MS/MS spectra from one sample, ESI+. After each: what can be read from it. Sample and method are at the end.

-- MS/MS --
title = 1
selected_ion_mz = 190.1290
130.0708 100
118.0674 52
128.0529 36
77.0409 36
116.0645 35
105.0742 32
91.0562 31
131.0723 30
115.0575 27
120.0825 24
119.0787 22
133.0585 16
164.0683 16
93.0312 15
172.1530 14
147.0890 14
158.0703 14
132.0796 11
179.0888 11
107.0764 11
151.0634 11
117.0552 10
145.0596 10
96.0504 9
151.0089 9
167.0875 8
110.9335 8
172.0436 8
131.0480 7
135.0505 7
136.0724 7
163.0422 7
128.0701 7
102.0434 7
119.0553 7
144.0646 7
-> Unassigned. Retention 57 s.

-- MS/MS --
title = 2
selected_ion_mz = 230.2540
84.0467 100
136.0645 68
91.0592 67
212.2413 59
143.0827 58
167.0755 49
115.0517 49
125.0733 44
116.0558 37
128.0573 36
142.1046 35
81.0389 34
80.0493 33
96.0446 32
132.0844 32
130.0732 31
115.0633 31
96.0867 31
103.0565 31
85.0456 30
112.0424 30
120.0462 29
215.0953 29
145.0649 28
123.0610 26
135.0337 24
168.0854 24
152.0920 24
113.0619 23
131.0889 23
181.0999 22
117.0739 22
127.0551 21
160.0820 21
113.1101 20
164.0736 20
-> Not annotated. Retention 58 s.

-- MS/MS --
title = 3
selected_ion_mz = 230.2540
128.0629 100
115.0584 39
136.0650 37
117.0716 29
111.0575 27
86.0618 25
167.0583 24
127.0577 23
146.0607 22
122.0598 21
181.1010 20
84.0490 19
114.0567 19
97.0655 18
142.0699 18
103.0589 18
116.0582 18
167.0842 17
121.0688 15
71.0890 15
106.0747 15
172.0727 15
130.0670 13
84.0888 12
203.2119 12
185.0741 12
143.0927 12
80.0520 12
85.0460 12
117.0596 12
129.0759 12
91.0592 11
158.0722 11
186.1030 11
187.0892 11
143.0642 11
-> Unknown. Retention 59 s.

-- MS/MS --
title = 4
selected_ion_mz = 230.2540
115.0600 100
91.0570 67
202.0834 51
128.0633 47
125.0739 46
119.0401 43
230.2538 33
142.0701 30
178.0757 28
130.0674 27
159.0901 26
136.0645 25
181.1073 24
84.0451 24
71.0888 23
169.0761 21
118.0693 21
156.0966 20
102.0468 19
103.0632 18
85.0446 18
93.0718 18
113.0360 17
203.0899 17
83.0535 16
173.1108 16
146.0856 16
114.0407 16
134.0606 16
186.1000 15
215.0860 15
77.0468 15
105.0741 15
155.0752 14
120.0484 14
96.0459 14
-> No confident match or formula. Retention 61 s.

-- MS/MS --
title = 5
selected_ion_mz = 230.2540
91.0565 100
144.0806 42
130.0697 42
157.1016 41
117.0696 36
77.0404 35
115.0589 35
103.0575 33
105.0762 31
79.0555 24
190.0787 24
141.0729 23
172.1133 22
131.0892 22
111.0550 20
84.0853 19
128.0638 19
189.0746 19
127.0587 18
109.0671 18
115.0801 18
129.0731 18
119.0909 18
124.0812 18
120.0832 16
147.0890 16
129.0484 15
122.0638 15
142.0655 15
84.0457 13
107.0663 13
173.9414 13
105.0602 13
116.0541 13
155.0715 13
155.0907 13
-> Unknown. Retention 63 s.

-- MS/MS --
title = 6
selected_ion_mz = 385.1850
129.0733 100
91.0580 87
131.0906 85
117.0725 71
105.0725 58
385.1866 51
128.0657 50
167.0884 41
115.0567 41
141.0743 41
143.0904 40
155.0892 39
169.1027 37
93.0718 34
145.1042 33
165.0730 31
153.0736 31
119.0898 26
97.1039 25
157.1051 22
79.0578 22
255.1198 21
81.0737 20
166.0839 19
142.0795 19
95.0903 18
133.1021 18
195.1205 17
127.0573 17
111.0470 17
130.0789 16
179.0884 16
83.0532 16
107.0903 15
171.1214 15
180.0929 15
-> Low-mass fragments fit 169.1027 C13H13+, 133.1021 C10H13+. Retention 70 s.

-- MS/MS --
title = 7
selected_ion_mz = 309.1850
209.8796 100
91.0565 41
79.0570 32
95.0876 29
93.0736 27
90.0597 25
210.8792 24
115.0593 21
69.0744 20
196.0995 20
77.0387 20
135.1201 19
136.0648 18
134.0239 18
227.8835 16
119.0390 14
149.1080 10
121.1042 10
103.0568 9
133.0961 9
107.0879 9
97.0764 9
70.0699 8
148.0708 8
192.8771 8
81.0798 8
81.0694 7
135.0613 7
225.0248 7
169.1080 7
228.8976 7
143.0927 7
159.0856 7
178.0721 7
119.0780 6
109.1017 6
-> Peaks explained: 109.1017 C8H13+, 77.0387 C6H5+. Ion formula probably C19H26NaO2+. Some main peaks are unassigned, so the spectrum may be mixed. Retention 73 s.

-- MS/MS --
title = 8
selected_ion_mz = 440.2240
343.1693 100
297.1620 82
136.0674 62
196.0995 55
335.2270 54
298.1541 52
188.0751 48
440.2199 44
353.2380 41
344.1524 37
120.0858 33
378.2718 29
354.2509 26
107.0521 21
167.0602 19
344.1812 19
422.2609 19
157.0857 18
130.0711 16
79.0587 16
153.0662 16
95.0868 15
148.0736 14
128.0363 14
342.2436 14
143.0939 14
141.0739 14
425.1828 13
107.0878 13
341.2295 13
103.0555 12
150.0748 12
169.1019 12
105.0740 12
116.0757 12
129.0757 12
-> Low-mass fragments fit 169.1019 C13H13+, 103.0555 C8H7+, 95.0868 C7H11+. Retention 73 s.

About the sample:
Organism: Bacillus velezensis and Gaeumannomyces graminis
Mass spectrometer: Xevo G2 Q-Tof
Preparation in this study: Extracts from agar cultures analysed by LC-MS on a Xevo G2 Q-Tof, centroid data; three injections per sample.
Treatment: co-culture with G. graminis
Setting: interaction zone
Dataset: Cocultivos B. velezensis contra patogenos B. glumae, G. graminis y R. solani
